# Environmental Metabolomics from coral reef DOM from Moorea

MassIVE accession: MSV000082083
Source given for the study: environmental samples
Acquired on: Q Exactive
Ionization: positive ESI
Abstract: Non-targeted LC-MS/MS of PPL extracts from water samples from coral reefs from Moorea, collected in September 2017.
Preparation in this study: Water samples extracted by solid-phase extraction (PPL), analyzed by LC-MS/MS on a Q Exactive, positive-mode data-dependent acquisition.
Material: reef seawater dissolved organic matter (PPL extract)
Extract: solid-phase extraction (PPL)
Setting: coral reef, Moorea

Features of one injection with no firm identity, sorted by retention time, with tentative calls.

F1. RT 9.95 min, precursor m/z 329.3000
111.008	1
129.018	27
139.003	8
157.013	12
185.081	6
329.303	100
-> Low-mass fragments fit 111.008 C5H3O3+.

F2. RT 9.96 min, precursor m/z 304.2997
91.054	45 "C7H7+"
212.238	27 "C14H30N+ loss of C7H8"
304.300	100 "precursor"
-> [M]+ of C21H38N: Benzododecinium, CCCCCCCCCCCC[N+](C)(C)Cc1ccccc1, or an isomer much like it. Likely class: Benzene and substituted derivatives. Estimated probability 0.97.
Chance of each structure for C21H38N [M]+: Benzododecinium, CCCCCCCCCCCC[N+](C)(C)Cc1ccccc1 97%; other 3%

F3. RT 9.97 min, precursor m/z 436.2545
115.076	100 "C6H11O2+"
129.018	33 "C5H5O4+"
139.003	8
157.013	21 "C6H5O5+"
185.081	19 "C9H13O4+"
213.076	4
217.035	6 "C8H9O7+"
259.154	3
-> [M+NH4]+ of C20H34O9; a weak lead is CCCCOC(=O)COC(=O)CC(O)(CC(=O)OCCCC)C(=O)OCCCC or something close to it. Likely class: Carboxylic acids and derivatives. Estimated probability 0.52.

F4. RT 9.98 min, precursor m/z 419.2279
115.076	100 "C6H11O2+"
129.018	44 "C5H5O4+"
139.003	8
157.013	17 "C6H5O5+"
183.065	3
185.081	19 "C9H13O4+"
217.035	3
-> [M+H]+ of C20H34O9; a weak lead is CCCCOC(=O)COC(=O)CC(O)(CC(=O)OCCCC)C(=O)OCCCC or something close to it. Likely class: Carboxylic acids and derivatives. Estimated probability 0.51.

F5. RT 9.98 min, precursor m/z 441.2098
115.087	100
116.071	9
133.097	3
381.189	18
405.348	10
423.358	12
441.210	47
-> Ion formula C20H34NaO9+; adduct and structure open. A better scan would help confirm this. Some main peaks are unassigned, so the spectrum may be mixed.

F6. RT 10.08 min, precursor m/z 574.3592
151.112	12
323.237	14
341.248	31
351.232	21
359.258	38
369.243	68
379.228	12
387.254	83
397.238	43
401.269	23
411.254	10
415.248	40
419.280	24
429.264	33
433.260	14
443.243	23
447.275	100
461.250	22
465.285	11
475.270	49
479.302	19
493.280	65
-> Ion formula probably C29H52NO10+. Some main peaks are unassigned, so the spectrum may be mixed.

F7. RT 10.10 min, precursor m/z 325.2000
83.086	4
95.086	4 "C7H11+"
107.086	3
109.101	3
111.044	6 "C6H7O2+"
119.086	4
131.107	8 "C7H15O2+"
149.096	3
153.055	9 "C8H9O3+"
163.112	3
181.050	6 "C9H9O4+"
181.123	5 "C11H17O2+"
191.107	6 "C12H15O2+"
209.118	99 "C12H17O3+"
213.089	3
219.175	7 "C15H23O+"
237.112	100 "C13H17O4+ loss of C5H12O"
247.170	10 "C16H23O2+ loss of C2H6O3"
265.180	3
269.139	21 "C14H21O5+ loss of C4H8"
275.164	3
293.175	11 "C17H25O4+ loss of CH4O"
-> C18H29O5+; most likely C18H28O5 as [M+H]+. No structure assigned. Estimated probability 0.81.

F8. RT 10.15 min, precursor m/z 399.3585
296.295	100 "C19H38NO+"
381.336	4
-> [M+H]+ of C23H46N2O3; probably pendecamaine, CCCCCCCCCCCCCCCC(=O)NCCC[N+](C)(C)CC(=O)[O-] or a near isomer. Likely class: Carboxylic acids and derivatives. Estimated probability 0.81.
Chance of each structure for C23H46N2O3 [M+H]+: pendecamaine, CCCCCCCCCCCCCCCC(=O)NCCC[N+](C)(C)CC(=O)[O-] 81%; other 19%

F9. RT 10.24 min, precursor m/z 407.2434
109.063	9
113.021	6
113.058	44
123.115	13
139.073	6
151.110	45
165.031	13
169.123	8 "C10H17O2+"
175.112	8 "C12H15O+"
179.107	10 "C11H15O2+"
189.164	7 "C14H21+"
191.143	9 "C13H19O+"
193.123	48 "C12H17O2+"
219.138	11 "C14H19O2+"
223.097	41 "C12H15O4+"
233.154	19 "C15H21O2+"
279.159	6 "C16H23O4+"
329.224	16
343.227	25 "C22H31O3+ loss of CH2O2 + H2O"
361.238	100 "C22H33O4+ loss of CH2O2"
371.222	7 "C23H31O4+ loss of 2 H2O"
389.235	15
-> C23H35O6+; most likely C23H34O6 as [M+H]+. No structure assigned. Estimated probability 0.89.

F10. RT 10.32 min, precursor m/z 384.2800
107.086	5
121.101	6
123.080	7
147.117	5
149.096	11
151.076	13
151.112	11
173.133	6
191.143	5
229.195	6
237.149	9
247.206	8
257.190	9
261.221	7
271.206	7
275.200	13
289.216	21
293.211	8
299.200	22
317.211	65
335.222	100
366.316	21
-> Low-mass fragments fit 173.133 C13H17+, 151.112 C10H15O+, 149.096 C10H13O+, 147.117 C11H15+, 123.080 C8H11O+, 121.101 C9H13+, 107.086 C8H11+.

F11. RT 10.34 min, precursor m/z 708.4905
87.044	26 "C4H7O2+"
89.060	100 "C4H9O2+"
121.065	18 "C8H9O+"
131.070	10 "C6H11O3+"
133.086	73 "C6H13O3+"
147.081	15 "C10H11O+"
149.096	6 "C10H13O+"
165.091	12 "C10H13O2+"
175.097	6 "C8H15O4+"
177.113	21 "C8H17O4+"
191.107	5 "C12H15O2+"
209.118	4
221.139	4
233.190	29 "C16H25O+"
235.133	3
259.206	4 "C18H27O+"
270.315	7 "C18H40N+"
277.216	42 "C18H29O2+"
321.242	6 "C20H33O3+"
342.316	7 "C24H40N+"
691.465	9 "C36H67O12+ loss of NH3"
708.490	8 "precursor"
-> [M+NH4]+ of C36H66O12; best candidate, uncertain: Octoxynol-11, CC(C)(C)CC(C)(C)c1ccc(OCCOCCOCCOCCOCCOCCOCCOCCOCCOCCOCCO)cc1. Estimated probability 0.58.
Chance of each structure for C36H66O12 [M+NH4]+: Octoxynol-11, CC(C)(C)CC(C)(C)c1ccc(OCCOCCOCCOCCOCCOCCOCCOCCOCCOCCOCCO)cc1 58%; CCCCCCCCc1ccc(OCCOCCOCCOCCOCCOCCOCCOCCOCCOCCOCCO)cc1 8%; other 34%

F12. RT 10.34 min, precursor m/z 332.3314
91.054	49 "C7H7+"
240.269	28 "C16H34N+ loss of C7H8"
332.331	100 "precursor"
-> [M]+ of C23H42N: Benzyl-dimethyl-tetradecylammonium, CCCCCCCCCCCCCC[N+](C)(C)Cc1ccccc1, or an isomer much like it. Likely class: Benzene and substituted derivatives. Estimated probability 0.97.
Chance of each structure for C23H42N [M]+: Benzyl-dimethyl-tetradecylammonium, CCCCCCCCCCCCCC[N+](C)(C)Cc1ccccc1 97%; other 3%

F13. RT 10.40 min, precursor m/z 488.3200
87.044	8 "C4H7O2+"
89.060	100 "C4H9O2+"
93.070	7 "C7H9+"
121.065	64 "C8H9O+"
133.086	72 "C6H13O3+"
147.080	16 "C10H11O+"
149.096	7 "C10H13O+"
165.091	52 "C10H13O2+"
177.112	21 "C8H17O4+"
209.117	18 "C12H17O3+"
233.190	29 "C16H25O+"
277.216	42 "C18H29O2+"
301.216	19
319.227	22
329.211	8
347.222	19
351.253	10 "C21H35O4+"
359.207	62 "C18H31O7+"
379.248	11 "C22H35O5+"
411.274	11 "C23H39O6+ loss of C2H7NO2"
439.269	10 "C24H39O7+ loss of CH7NO"
471.332	31
-> C25H46NO8+; most likely C25H42O8 as [M+NH4]+. No structure assigned. A better scan would help confirm this. Estimated probability 0.75.

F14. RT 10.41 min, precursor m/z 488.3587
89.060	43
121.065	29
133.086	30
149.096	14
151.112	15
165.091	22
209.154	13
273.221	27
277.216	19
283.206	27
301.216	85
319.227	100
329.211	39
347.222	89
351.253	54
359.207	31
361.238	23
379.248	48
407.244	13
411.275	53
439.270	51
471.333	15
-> Ion formula C26H50NO7+; adduct and structure open. A better scan would help confirm this. Some main peaks are unassigned, so the spectrum may be mixed.

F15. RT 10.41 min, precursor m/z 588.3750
113.060	11 "C6H9O2+"
151.112	11 "C10H15O+"
191.143	30 "C13H19O+"
219.138	60 "C14H19O2+"
237.148	15 "C14H21O3+"
251.164	19 "C15H23O3+"
259.169	17 "C17H23O2+"
291.196	14 "C18H27O3+"
319.191	16 "C19H27O4+"
351.228	12
369.243	24
387.254	17
397.238	16
401.269	13
415.248	16
419.280	27
429.264	30
447.275	100
451.306	11 "C26H43O6+"
479.301	59 "C27H43O7+"
511.327	20 "C28H47O8+ loss of C2H7NO2"
539.322	15 "C29H47O9+ loss of CH7NO"
-> Ion formula probably C30H54NO10+. Estimated probability 0.75.

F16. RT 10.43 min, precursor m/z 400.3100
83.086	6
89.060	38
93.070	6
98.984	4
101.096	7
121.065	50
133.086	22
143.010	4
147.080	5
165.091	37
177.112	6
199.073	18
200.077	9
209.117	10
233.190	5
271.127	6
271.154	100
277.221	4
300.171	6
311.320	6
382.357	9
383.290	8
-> Low-mass fragments fit 133.086 C6H13O3+, 121.065 C8H9O+, 101.096 C6H13O+, 93.070 C7H9+, 89.060 C4H9O2+, 83.086 C6H11+.

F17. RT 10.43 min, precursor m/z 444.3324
83.086	5 "C6H11+"
87.044	4
89.060	60
93.070	9 "C7H9+"
95.086	4 "C7H11+"
121.065	52 "C8H9O+"
133.086	47
147.081	8 "C10H11O+"
165.091	43 "C10H13O2+"
177.112	9
199.074	5
209.117	17 "C12H17O3+"
233.190	15 "C16H25O+ (piece *CCOc1ccc(C(C)(C)CC(C)(C)C)cc1)"
242.212	4 "C14H28NO2+"
277.216	18
315.180	100 "C16H27O6+ (piece *c1ccc(OCCOCCOCCOCCOCCO)cc1)"
381.220	6
391.204	6
409.212	5
412.358	17
426.408	7
427.306	23 "C24H43O6+ loss of NH3"
-> [M+NH4]+ of C24H42O6, probably CC(C)(C)CC(C)(C)c1ccc(OCCOCCOCCOCCOCCO)cc1. Likely class: Benzene and substituted derivatives. Estimated probability 0.75.
Chance of each structure for C24H42O6 [M+NH4]+: CC(C)(C)CC(C)(C)c1ccc(OCCOCCOCCOCCOCCO)cc1 75%; other 25%

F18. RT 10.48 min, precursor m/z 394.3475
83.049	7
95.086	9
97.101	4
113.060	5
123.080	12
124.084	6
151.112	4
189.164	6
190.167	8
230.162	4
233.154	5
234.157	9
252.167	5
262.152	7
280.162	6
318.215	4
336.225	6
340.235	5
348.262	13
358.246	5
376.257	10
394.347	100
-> Low-mass fragments fit 151.112 C10H15O+, 123.080 C8H11O+, 113.060 C6H9O2+, 97.101 C7H13+, 95.086 C7H11+, 83.049 C5H7O+.

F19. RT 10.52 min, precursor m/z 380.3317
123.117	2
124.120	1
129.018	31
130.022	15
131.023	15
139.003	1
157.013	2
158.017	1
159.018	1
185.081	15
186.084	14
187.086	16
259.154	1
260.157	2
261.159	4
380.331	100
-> Low-mass fragments fit 157.013 C6H5O5+, 123.117 C9H15+.

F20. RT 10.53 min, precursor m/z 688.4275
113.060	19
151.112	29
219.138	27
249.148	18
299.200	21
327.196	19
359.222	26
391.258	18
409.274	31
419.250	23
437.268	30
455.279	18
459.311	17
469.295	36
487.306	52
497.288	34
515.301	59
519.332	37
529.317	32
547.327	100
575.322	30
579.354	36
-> Low-mass fragments fit 151.112 C10H15O+, 113.060 C6H9O2+.

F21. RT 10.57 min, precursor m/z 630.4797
85.101	20 "C6H13+"
87.044	8 "C4H7O2+"
89.060	100 "C4H9O2+"
97.101	3
99.117	4
117.091	8 "C6H13O2+"
133.086	58 "C6H13O3+"
155.180	3
177.112	19 "C8H17O4+"
221.139	4 "C10H21O5+"
243.232	6 "C15H31O2+"
287.258	4
613.452	4 "C31H65O11+ loss of NH3"
-> [M+NH4]+ of C31H64O11; a weak lead is CCCCCCCCCCCOCCOCCOCCOCCOCCOCCOCCOCCOCCOCCO or something close to it. Likely class: Organooxygen compounds. Estimated probability 0.58.
Chance of each structure for C31H64O11 [M+NH4]+: CCCCCCCCCCCOCCOCCOCCOCCOCCOCCOCCOCCOCCOCCO 58%; other 42%

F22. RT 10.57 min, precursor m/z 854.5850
85.101	18 "C6H13+"
87.044	32 "C4H7O2+"
89.060	100 "C4H9O2+"
117.091	4
121.065	13 "C8H9O+"
131.070	11 "C6H11O3+"
133.086	65 "C6H13O3+"
135.080	5 "C9H11O+"
147.081	10 "C10H11O+"
149.096	7 "C10H13O+"
163.112	4
165.091	5 "C10H13O2+"
175.097	6 "C8H15O4+"
177.113	16 "C8H17O4+"
193.123	3
247.206	21 "C17H27O+"
273.222	4 "C19H29O+"
284.332	5 "C19H42N+"
291.232	24 "C19H31O2+"
335.259	4
447.347	5 "C28H47O4+"
854.584	4 "precursor"
-> [M+NH4]+ of C43H80O15; a weak lead is CCCCCCCCCc1ccc(OCCOCCOCCOCCOCCOCCOCCOCCOCCOCCOCCOCCOCCOCCO)cc1 or something close to it. Estimated probability 0.52.
Chance of each structure for C43H80O15 [M+NH4]+: CCCCCCCCCc1ccc(OCCOCCOCCOCCOCCOCCOCCOCCOCCOCCOCCOCCOCCOCCO)cc1 33%; CCC(C)CCC(CC)c1ccc(OCCOCCOCCOCCOCCOCCOCCOCCOCCOCCOCCOCCOCCOCCO)cc1 6%; CCCCCCC(C)(C)c1ccc(OCCOCCOCCOCCOCCOCCOCCOCCOCCOCCOCCOCCOCCOCCO)cc1 4%; other 57%
